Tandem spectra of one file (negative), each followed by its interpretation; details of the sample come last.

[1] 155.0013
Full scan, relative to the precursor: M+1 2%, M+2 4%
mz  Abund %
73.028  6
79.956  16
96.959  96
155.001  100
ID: C3H7O5S-; most likely C3H8O5S as [M-H]-. No structure assigned. Confidence 0.85. It comes off at 53 s. Collision energy 57.
Structure candidates for C3H8O5S [M-H]-, most likely first: LLQ, O=S(=O)(O)CC(O)CO, p=16%; dimethoxymethanesulfonic acid, COC(OC)S(=O)(=O)O, p=7%; 1-methoxyethyl hydrogen sulfate, COC(C)OS(=O)(=O)O, p=4%; ethoxymethyl hydrogen sulfate, CCOCOS(=O)(=O)O, p=4%; something else, p=69%
Fragment ions: m/z 73.028 C3H5O2- loss of H2O3S; m/z 96.959 HO4S- loss of C3H6O; m/z 155.001 C3H7O5S- (precursor)

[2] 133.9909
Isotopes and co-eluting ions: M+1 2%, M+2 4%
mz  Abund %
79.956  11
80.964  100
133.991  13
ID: [M-H]- of C3H5NO3S, probably 2-cyanoethanesulfonic acid, N#CCCS(=O)(=O)O. Likely class: Organic sulfonic acids and derivatives. Confidence 0.78. It comes off at 55 s. Collision energy 57.
Structure candidates for C3H5NO3S [M-H]-, most likely first: 2-cyanoethanesulfonic acid, N#CCCS(=O)(=O)O, p=78%; something else, p=22%
Fragment ions: m/z 80.964 HO3S- loss of C3H3N; m/z 133.991 C3H4NO3S- (precursor)

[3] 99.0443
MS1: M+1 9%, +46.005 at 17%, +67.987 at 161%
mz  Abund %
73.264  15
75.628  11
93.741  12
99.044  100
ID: Ion formula C5H7O2-; adduct and structure open. Possibly formed in the source. It comes off at 56 s. Collision energy 57.

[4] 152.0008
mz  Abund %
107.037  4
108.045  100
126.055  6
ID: Ion formula C3H6NO4S-; adduct and structure open. Another ion of the same compound would help confirm this. Some main peaks are unassigned, so the spectrum may be mixed. The spectrum may be mixed. It comes off at 57 s. Collision energy 57.

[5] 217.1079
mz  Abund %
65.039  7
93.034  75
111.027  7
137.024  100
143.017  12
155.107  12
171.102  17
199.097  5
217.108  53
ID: Best ion formula, uncertain: C10H17O5-. Confidence 0.77. The spectrum may be mixed. It comes off at 57 s. Collision energy 57.
Fragment ions: m/z 65.039 C5H5-; m/z 93.034 C6H5O-; m/z 137.024 C7H5O3- loss of C3H12O2; m/z 155.107 C9H15O2- loss of CH2O3; m/z 171.102 C9H15O3- loss of CH2O2; m/z 199.097 C10H15O4- loss of H2O; m/z 217.108 C10H17O5- (precursor)

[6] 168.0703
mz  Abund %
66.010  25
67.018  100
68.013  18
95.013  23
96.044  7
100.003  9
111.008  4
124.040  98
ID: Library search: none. No formula scored well. The spectrum may be mixed. It comes off at 58 s. Collision energy 57.

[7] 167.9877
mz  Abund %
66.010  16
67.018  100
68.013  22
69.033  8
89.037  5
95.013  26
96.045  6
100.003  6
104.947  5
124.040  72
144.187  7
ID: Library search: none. No formula scored well. The spectrum may be mixed. It comes off at 59 s. Collision energy 57.

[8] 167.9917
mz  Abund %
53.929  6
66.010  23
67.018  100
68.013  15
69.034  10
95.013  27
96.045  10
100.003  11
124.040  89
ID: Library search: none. No formula scored well. The spectrum may be mixed. It comes off at 60 s. Collision energy 57.

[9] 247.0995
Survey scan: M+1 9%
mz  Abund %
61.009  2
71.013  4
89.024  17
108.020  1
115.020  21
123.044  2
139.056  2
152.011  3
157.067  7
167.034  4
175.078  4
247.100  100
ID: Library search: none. Ranked ion formulas (unconfirmed): C11H19O4S- 0.26. It comes off at 60 s. Collision energy 57.

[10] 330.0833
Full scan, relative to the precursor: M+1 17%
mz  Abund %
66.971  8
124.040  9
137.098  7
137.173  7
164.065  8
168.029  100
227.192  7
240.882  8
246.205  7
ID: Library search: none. Ranked ion formulas (unconfirmed): C13H16NO9- 0.78. Top candidate: [M-H]- of C13H17NO9. Under C13H16NO9-: fragment formulas: 168.029 C7H6NO4-, 137.098 C9H13O-, 124.040 C6H6NO2-. Precursor loses C6H10O5 to 168.029. It comes off at 60 s. Collision energy 57.

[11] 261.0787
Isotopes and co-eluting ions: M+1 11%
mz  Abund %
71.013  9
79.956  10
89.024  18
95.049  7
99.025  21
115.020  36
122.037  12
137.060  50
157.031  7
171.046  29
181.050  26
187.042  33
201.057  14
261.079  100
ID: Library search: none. No formula scored well. Precursor loses C2H4O2 to 201.057, C6H10O4 to 115.020, C6H10O5 to 99.025. It comes off at 60 s. Collision energy 57.

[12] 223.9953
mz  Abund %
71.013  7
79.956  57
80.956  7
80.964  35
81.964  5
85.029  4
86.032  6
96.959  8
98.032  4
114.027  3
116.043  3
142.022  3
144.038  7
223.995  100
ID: C6H7O7S-; most likely C6H8O7S as [M-H]-. No structure assigned. What was isolated is the M+1 isotope of that ion. Confidence 0.87. It comes off at 61 s. Collision energy 57.

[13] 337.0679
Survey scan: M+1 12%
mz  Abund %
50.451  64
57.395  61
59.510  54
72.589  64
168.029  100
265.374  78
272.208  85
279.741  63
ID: Ion formula C14H13N2O8-; adduct and structure open. Another ion of the same compound would help confirm this. Some main peaks are unassigned, so the spectrum may be mixed. It comes off at 64 s. Collision energy 57.

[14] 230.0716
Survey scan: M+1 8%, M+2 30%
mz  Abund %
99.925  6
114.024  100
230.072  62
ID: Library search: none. No formula scored well. It comes off at 64 s. Collision energy 57.

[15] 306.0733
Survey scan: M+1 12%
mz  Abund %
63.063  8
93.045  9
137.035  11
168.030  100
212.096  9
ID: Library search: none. Ranked ion formulas (unconfirmed): C13H12N3O6- 0.25. It comes off at 64 s. Collision energy 57.

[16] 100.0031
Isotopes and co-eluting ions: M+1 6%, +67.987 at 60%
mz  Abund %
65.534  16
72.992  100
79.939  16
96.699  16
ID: Best ion formula, uncertain: C3H2NO3-. Possibly formed in the source. Confidence 0.80. It comes off at 66 s. Collision energy 57.
Fragment ions: m/z 72.992 C2HO3- loss of HCN

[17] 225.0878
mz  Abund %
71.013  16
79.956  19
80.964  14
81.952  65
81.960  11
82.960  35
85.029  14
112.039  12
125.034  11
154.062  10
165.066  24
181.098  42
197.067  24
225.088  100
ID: Ion formula C10H13N2O4-; adduct and structure open. Likely class: Carboxylic acids and derivatives. This scan alone may not settle the call. Confidence 0.98. The spectrum may be mixed. It comes off at 66 s. Collision energy 57.
Fragment ions: m/z 71.013 C3H3O2-; m/z 85.029 C4H5O2-; m/z 112.039 C5H6NO2-; m/z 125.034 C5H5N2O2-; m/z 165.066 C8H9N2O2- loss of C2H4O2; m/z 181.098 C9H13N2O2- loss of CO2; m/z 225.088 C10H13N2O4- (precursor)

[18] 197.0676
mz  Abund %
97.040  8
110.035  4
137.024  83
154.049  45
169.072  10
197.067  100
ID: Ion formula C7H9N4O3-; adduct and structure open. The spectrum may be mixed. It comes off at 67 s. Collision energy 57.

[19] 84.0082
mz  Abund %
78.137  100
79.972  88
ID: Best ion formula, uncertain: C3H2NO2-. Possibly formed in the source. Some main peaks are unassigned, so the spectrum may be mixed. It comes off at 68 s. Collision energy 57.

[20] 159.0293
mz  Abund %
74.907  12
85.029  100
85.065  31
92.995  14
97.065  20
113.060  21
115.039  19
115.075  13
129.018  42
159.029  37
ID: Best ion formula, uncertain: C6H7O5-. Another ion of the same compound would help confirm this. Confidence 0.68. The spectrum may be mixed. It comes off at 70 s. Collision energy 57.
Fragment ions: m/z 85.029 C4H5O2- loss of C2H2O3; m/z 115.039 C5H7O3- loss of CO2; m/z 129.018 C5H5O4- loss of CH2O; m/z 159.029 C6H7O5- (precursor)

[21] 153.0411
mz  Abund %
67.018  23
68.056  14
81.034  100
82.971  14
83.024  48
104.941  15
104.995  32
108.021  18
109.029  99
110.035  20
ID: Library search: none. Ranked ion formulas (unconfirmed): C5H5N4O2- 0.95. Top candidate: [M-H]- of C5H6N4O2. Under C5H5N4O2-: fragments: 110.035 C4H4N3O-, 108.021 C4H2N3O-, 83.024 C3H3N2O-. The spectrum may be mixed. It comes off at 70 s. Collision energy 57.

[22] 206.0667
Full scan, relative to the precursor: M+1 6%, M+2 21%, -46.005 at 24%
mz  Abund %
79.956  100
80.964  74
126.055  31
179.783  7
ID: Best ion formula, uncertain: C7H12NO6-. Another ion of the same compound would help confirm this. Some main peaks are unassigned, so the spectrum may be mixed. It comes off at 71 s. Collision energy 57.

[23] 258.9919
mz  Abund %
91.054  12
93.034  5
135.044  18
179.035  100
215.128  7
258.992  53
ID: C9H7O7S-; most likely C9H8O7S as [M-H]-. No structure assigned. Confidence 0.75. The spectrum may be mixed. It comes off at 71 s. Collision energy 57.
Structure candidates for C9H8O7S [M-H]-, most likely first: Caffeic acid 4-O-sulfate, O=C(O)C=Cc1ccc(OS(=O)(=O)O)c(O)c1, p=6%; caffeic acid 3-sulfate, O=C(O)C=Cc1ccc(O)c(OS(=O)(=O)O)c1, p=5%; 2-hydroxy-3-(4-sulfooxyphenyl)prop-2-enoic acid, O=C(O)C(O)=Cc1ccc(OS(=O)(=O)O)cc1, p=3%; something else, p=86%
Fragment ions: m/z 91.054 C7H7-; m/z 93.034 C6H5O-; m/z 135.044 C8H7O2-; m/z 179.035 C9H7O4- loss of SO3; m/z 258.992 C9H7O7S- (precursor)

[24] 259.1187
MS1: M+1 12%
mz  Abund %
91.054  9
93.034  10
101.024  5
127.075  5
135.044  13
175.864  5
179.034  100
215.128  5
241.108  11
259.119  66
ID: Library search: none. Ranked ion formulas (unconfirmed): C12H19O6- 0.83; C13H15N4O2- 0.16. Top candidate: [M-H]- of C12H20O6. Under C12H19O6-: peaks explained: 241.108 C12H17O5-, 215.128 C11H19O4-, 179.034 C9H7O4-, 135.044 C8H7O2-, 127.075 C7H11O2-, 101.024 C4H5O3-, 93.034 C6H5O-, 91.054 C7H7-. Precursor loses H2O to 241.108. It comes off at 72 s. Collision energy 57.

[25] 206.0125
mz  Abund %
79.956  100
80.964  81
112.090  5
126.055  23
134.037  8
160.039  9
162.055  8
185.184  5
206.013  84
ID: Best ion formula, uncertain: C6H8NO5S-. Confidence 0.50. The spectrum may be mixed. It comes off at 72 s. Collision energy 57.
Fragment ions: m/z 80.964 HO3S-; m/z 126.055 C6H8NO2- loss of SO3; m/z 206.013 C6H8NO5S- (precursor)

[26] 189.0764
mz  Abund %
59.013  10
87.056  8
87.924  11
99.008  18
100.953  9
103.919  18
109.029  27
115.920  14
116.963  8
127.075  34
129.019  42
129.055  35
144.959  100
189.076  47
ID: Best ion formula, uncertain: C8H13O5-. Confidence 0.76. The spectrum may be mixed. It comes off at 72 s. Collision energy 57.
Fragment ions: m/z 59.013 C2H3O2-; m/z 99.008 C4H3O3- loss of C4H10O2; m/z 109.029 C6H5O2- loss of C2H8O3; m/z 127.075 C7H11O2- loss of CH2O3; m/z 129.019 C5H5O4- loss of C3H8O; m/z 129.055 C6H9O3- loss of C2H4O2; m/z 189.076 C8H13O5- (precursor)

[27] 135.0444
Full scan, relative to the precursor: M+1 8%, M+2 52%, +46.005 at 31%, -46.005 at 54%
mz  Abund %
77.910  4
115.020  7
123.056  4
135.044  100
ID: Best ion formula, uncertain: C8H7O2-. It comes off at 75 s. Collision energy 57.

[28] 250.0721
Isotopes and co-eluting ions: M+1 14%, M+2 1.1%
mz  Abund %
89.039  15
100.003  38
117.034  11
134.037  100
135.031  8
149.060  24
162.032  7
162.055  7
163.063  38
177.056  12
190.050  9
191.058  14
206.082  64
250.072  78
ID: [M-H]- of C12H13NO5; best candidate, uncertain: N-feruloylglycine, COc1cc(C=CC(=O)NCC(=O)O)ccc1O. Likely class: Carboxylic acids and derivatives. Confidence 0.52. It comes off at 76 s. Collision energy 57.
Structure candidates for C12H13NO5 [M-H]-, most likely first: N-feruloylglycine, COc1cc(C=CC(=O)NCC(=O)O)ccc1O, p=52%; something else, p=48%
Fragment ions: m/z 89.039 C7H5-; m/z 100.003 C3H2NO3-; m/z 117.034 C8H5O-; m/z 149.060 C9H9O2-; m/z 162.055 C9H8NO2- loss of C3H4O3; m/z 177.056 C10H9O3- loss of C2H3NO2; m/z 190.050 C10H8NO3- loss of C2H4O2; m/z 206.082 C11H12NO3- loss of CO2; m/z 250.072 C12H12NO5- (precursor)

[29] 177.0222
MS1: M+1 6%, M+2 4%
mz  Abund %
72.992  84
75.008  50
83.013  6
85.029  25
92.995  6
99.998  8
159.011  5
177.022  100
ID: [M-H]- of C6H10O4S; best candidate, uncertain: 2,3-dihydroxy-5-methylthio-4-pentenoic acid, CSC=CC(O)C(O)C(=O)O. Confidence 0.55. It comes off at 76 s. Collision energy 57.
Structure candidates for C6H10O4S [M-H]-, most likely first: 2,3-dihydroxy-5-methylthio-4-pentenoic acid, CSC=CC(O)C(O)C(=O)O, p=55%; 3-hydroxy-5-methylsulfanyloxolane-2-carboxylic acid, CSC1CC(O)C(C(=O)O)O1, p=4%; something else, p=41%
Fragment ions: m/z 72.992 C2HO3-; m/z 75.008 C2H3O3-; m/z 83.013 C4H3O2- loss of C2H6O2S; m/z 85.029 C4H5O2- loss of C2H4O2S; m/z 159.011 C6H7O3S- loss of H2O; m/z 177.022 C6H9O4S- (precursor)

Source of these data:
Instrument: Thermo Q Exactive HF hybrid Orbitrap
Run type: medium control
Material: bacterial growth medium
Medium: Brain Heart Infusion
Sample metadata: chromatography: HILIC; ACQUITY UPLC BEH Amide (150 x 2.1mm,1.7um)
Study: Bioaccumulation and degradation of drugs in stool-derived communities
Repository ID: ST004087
